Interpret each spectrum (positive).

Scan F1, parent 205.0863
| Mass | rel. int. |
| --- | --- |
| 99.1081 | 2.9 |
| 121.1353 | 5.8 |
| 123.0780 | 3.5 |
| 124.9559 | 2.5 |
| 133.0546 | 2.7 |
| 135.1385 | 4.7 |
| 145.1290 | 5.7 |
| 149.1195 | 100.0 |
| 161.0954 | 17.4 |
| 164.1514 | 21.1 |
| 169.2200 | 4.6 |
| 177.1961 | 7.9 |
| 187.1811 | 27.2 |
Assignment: Tentative composition C12H13O3+. This scan alone may not settle the call. Much of the strong signal is not assigned to this ion. Retention time: 1593 s.

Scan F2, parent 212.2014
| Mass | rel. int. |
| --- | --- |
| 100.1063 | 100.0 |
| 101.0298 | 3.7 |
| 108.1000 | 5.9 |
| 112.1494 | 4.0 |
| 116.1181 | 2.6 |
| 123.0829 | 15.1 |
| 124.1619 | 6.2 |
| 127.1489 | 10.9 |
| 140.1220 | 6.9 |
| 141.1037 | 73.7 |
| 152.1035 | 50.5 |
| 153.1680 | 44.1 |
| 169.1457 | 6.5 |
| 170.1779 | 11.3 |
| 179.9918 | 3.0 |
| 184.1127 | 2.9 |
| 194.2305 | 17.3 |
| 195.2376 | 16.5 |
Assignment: Tentative composition C13H26NO+. Retention time: 1589 s.

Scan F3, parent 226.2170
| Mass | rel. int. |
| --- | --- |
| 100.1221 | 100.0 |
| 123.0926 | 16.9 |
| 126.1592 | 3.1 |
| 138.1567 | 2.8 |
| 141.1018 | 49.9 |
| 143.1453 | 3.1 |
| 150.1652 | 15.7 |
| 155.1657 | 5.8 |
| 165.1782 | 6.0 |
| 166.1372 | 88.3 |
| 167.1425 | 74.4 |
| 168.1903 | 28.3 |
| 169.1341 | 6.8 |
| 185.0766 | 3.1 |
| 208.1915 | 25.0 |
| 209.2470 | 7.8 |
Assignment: Neutral losses: C3H9N to 167.1425. Formula: undetermined. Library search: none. Retention time: 1592 s.

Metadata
Source: Homo sapiens
Mass spectrometer: LTQ Velos ETD
Method: LC-MS/MS lipidomics, positive mode
Material: cerebrospinal fluid
Clinical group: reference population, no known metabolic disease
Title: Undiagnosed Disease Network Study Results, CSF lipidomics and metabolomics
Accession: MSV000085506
